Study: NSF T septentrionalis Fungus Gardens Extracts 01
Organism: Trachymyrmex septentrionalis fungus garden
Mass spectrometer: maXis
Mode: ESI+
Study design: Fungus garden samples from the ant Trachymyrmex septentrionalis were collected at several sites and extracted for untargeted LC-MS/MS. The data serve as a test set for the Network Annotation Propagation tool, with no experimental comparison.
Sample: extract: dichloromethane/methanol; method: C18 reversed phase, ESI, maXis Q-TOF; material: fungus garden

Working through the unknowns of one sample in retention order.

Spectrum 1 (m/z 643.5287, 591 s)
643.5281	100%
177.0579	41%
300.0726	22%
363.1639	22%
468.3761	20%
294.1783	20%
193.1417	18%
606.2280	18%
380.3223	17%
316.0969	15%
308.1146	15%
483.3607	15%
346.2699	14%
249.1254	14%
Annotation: Ion formula probably C41H71O5+. A better scan would help confirm this. Some main peaks are unassigned, so the spectrum may be mixed.

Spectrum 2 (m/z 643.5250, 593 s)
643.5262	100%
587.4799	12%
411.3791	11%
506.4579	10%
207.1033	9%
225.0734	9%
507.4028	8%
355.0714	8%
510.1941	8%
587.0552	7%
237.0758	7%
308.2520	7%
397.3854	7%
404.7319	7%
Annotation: Ion formula probably C39H72NaO5+. Another ion of the same compound would help confirm this.

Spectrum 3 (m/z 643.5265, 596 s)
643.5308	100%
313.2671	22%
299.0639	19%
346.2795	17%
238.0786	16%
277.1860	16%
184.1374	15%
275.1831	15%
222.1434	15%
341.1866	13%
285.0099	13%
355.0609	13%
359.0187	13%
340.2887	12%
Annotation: Ion formula probably C41H71O5+. A better scan would help confirm this. Some main peaks are unassigned, so the spectrum may be mixed.

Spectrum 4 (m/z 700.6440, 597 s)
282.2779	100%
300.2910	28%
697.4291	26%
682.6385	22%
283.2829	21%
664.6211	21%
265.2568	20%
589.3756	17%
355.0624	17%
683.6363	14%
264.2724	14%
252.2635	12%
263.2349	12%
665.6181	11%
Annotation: A weak lead: Cer 42:0;O5, C42H85NO6, [M+H]+.

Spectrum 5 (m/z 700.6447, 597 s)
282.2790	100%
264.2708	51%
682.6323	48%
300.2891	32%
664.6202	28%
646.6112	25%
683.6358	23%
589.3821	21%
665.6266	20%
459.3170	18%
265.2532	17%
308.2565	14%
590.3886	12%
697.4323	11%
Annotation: Ion C42H86NO6+, likely [M+H]+ of C42H85NO6; structure open. Likely class: Sphingolipids. Confidence 0.94.
Peaks: 682.6323: C42H84NO5+ (loss of H2O); 664.6202: C42H82NO4+ (loss of 2 H2O); 646.6112: C42H80NO3+ (loss of 3 H2O); 300.2891: C18H38NO2+; 282.2790: C18H36NO+; 265.2532: C18H33O+

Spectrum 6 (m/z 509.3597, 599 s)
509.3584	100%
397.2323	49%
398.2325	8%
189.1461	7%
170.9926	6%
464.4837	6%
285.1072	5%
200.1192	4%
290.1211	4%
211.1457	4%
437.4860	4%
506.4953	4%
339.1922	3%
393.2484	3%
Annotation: Ion formula probably C31H50NaO4+. Another ion of the same compound would help confirm this.

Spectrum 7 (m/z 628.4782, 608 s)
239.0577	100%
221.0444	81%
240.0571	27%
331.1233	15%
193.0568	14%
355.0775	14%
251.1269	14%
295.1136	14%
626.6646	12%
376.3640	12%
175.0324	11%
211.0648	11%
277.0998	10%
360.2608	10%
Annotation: Ion formula probably C35H66NO8+. A better scan would help confirm this.

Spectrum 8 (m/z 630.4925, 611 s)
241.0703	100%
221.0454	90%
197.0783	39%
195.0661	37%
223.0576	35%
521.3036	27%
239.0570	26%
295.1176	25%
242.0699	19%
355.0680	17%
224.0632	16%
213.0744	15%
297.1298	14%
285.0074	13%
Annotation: Ion formula probably C35H68NO8+. A better scan would help confirm this.

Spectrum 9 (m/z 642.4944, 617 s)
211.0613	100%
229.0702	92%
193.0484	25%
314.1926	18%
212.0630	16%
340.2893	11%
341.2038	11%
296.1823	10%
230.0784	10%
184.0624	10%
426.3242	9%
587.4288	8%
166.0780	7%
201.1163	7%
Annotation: Ion formula probably C36H68NO8+. Another ion of the same compound would help confirm this. Confidence 0.56.
Peaks: 230.0784: C10H14O6+•; 229.0702: C10H13O6+; 193.0484: C10H9O4+

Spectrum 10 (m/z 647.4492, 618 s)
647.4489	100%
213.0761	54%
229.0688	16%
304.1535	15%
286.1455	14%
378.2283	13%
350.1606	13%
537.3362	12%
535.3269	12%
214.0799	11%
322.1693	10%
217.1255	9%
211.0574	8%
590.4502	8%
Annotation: Ion formula probably C36H64NaO8+. A better scan would help confirm this.

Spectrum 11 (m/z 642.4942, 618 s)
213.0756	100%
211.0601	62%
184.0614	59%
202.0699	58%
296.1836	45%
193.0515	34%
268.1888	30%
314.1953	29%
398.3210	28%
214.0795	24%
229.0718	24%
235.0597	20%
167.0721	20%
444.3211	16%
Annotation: Ion formula probably C36H68NO8+. Another ion of the same compound would help confirm this. Confidence 0.65.
Peaks: 314.1953: C16H28NO5+; 235.0597: C12H11O5+; 213.0756: C10H13O5+; 211.0601: C10H11O5+; 202.0699: C8H12NO5+; 193.0515: C13H7NO+•; 167.0721: C12H9N+•

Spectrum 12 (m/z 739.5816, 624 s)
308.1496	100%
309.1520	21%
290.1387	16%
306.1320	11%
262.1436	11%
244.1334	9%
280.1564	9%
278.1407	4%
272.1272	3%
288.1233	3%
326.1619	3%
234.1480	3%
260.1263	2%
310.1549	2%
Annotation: Candidate ion formulas, none certain: C42H79N2O8+ 0.45. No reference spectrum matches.

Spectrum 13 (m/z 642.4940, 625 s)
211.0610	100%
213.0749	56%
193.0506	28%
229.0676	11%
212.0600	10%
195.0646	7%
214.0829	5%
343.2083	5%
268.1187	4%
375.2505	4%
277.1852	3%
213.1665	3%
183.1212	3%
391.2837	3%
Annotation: Ion formula probably C36H68NO8+. Another ion of the same compound would help confirm this.

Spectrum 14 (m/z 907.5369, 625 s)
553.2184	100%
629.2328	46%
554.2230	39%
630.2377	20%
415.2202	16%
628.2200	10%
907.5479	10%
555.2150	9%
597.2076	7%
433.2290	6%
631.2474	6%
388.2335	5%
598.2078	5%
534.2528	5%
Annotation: Ion formula probably C55H72N4NaO6+. A better scan would help confirm this. Confidence 0.71.
Peaks: 597.2076: C34H30N4NaO5+; 415.2202: C21H32N2NaO5+

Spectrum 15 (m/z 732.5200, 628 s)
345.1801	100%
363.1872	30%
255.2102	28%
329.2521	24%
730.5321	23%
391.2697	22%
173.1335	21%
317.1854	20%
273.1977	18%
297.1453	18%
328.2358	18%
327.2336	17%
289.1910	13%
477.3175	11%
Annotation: Ion formula probably C46H70NO6+. A better scan would help confirm this. Some main peaks are unassigned, so the spectrum may be mixed.

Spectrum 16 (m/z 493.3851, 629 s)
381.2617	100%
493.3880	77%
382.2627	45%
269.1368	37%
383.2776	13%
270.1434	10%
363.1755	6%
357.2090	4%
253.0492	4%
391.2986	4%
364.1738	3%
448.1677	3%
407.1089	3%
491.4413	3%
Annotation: Ion C28H54NaO5+, likely [M+Na]+ of C28H54O5; structure open. Confidence 0.81.
Structure candidates for C28H54O5 [M+Na]+, most likely first: 2-ethylhexyl 6-[6-(2-ethylhexoxy)-6-oxohexoxy]hexanoate, CCCCC(CC)COC(=O)CCCCCOCCCCCC(=O)OCC(CC)CCCC: 0.21; CCCCC(CC)COC(=O)CC(OCC(CC)CCCC)C(=O)OCC(CC)CCCC (in silico): 0.03; not listed: 0.76
Peaks: 493.3880: precursor; 381.2617: C20H38NaO5+ (loss of C8H16)

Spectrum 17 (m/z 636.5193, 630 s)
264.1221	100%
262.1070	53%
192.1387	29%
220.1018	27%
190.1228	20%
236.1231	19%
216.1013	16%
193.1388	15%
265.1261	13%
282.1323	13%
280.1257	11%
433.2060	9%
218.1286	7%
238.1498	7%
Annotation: Ion formula probably C38H70NO6+. A better scan would help confirm this. Confidence 0.76.
Peaks: 282.1323: C14H20NO5+; 264.1221: C14H18NO4+; 262.1070: C14H16NO4+; 216.1013: C13H14NO2+; 192.1387: C12H18NO+; 190.1228: C12H16NO+

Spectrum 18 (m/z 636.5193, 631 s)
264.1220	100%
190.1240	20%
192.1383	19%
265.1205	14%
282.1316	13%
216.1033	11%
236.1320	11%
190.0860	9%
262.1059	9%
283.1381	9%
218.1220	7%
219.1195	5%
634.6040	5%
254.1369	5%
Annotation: Ion formula probably C38H70NO6+. A better scan would help confirm this. Confidence 0.76.
Peaks: 264.1220: C14H18NO4+; 262.1059: C14H16NO4+; 192.1383: C12H18NO+; 190.0860: C11H12NO2+

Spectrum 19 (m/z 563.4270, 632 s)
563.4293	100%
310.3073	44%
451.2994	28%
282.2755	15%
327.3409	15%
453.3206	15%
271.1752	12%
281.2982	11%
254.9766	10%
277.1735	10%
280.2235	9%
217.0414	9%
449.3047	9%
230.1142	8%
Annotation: Ion formula probably C32H60NaO6+. A better scan would help confirm this.

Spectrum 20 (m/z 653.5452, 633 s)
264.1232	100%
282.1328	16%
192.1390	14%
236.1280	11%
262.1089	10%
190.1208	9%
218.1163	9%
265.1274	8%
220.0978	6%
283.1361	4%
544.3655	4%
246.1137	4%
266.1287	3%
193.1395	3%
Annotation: Ion formula probably C38H73N2O6+. Another ion of the same compound would help confirm this. Confidence 0.71.
Peaks: 282.1328: C14H20NO5+; 264.1232: C14H18NO4+; 236.1280: C13H18NO3+; 218.1163: C13H16NO2+; 192.1390: C12H18NO+

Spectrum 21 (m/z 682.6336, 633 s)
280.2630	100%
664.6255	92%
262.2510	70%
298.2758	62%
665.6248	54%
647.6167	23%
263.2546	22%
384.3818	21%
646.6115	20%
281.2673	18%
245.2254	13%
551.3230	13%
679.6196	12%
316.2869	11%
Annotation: Composition C42H84NO5+; not identified further. A better scan would help confirm this.

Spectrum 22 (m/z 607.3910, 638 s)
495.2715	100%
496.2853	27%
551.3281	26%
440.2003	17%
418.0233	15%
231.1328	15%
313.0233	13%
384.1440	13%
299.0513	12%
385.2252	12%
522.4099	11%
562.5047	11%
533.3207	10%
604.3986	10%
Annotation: Ion formula probably C38H56O4P+. A better scan would help confirm this. Some main peaks are unassigned, so the spectrum may be mixed.

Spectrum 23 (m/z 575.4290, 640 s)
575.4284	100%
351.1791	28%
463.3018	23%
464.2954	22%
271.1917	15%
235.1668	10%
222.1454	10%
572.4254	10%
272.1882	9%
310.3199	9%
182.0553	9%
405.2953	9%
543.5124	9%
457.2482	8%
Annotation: Ion formula probably C33H60NaO6+. A better scan would help confirm this.

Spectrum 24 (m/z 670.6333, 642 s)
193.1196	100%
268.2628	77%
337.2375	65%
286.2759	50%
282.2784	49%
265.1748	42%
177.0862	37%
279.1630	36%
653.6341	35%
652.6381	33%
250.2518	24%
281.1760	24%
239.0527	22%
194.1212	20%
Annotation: Ion formula probably C41H84NO5+.

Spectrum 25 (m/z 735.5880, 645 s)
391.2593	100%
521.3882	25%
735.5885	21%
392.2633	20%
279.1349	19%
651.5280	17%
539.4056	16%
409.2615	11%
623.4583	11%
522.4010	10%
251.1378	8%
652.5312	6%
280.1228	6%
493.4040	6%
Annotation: Ion formula probably C43H79N2O7+. Confidence 0.59.
Peaks: 735.5885: precursor; 651.5280: C38H71N2O6+ (loss of C5H8O); 539.4056: C30H55N2O6+ (loss of C13H24O); 522.4010: C30H54N2O5+•; 391.2593: C22H35N2O4+; 279.1349: C14H19N2O4+; 251.1378: C13H19N2O3+

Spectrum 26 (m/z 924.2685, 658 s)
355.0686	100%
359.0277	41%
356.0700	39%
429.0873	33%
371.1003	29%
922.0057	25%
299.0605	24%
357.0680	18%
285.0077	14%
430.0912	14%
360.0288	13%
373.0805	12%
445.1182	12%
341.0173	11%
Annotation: Likely siloxane background ion. Confidence 0.95.

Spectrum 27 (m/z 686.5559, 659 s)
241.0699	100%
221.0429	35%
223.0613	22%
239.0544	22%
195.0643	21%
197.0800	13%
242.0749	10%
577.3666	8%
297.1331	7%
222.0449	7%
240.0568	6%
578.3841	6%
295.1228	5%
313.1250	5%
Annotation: Ion formula probably C39H76NO8+. A better scan would help confirm this. Confidence 0.78.
Peaks: 297.1331: C15H21O6+; 241.0699: C11H13O6+; 239.0544: C11H11O6+; 197.0800: C10H13O4+; 195.0643: C10H11O4+

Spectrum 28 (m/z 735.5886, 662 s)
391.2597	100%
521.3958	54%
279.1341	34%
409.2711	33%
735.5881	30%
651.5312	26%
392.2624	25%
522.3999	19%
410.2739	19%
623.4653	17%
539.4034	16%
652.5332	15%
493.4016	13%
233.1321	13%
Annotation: Ion formula probably C43H79N2O7+. Confidence 0.59.
Peaks: 735.5881: precursor; 623.4653: C35H63N2O7+ (loss of C8H16); 539.4034: C30H55N2O6+ (loss of C13H24O); 521.3958: C30H53N2O5+; 493.4016: C29H53N2O4+; 409.2711: C22H37N2O5+; 391.2597: C22H35N2O4+; 279.1341: C14H19N2O4+; 233.1321: C18H17+

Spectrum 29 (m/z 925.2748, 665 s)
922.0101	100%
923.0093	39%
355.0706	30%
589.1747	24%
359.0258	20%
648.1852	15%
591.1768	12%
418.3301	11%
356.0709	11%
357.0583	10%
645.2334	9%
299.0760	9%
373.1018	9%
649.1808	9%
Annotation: Likely siloxane background ion. A better scan would help confirm this. Confidence 0.93.
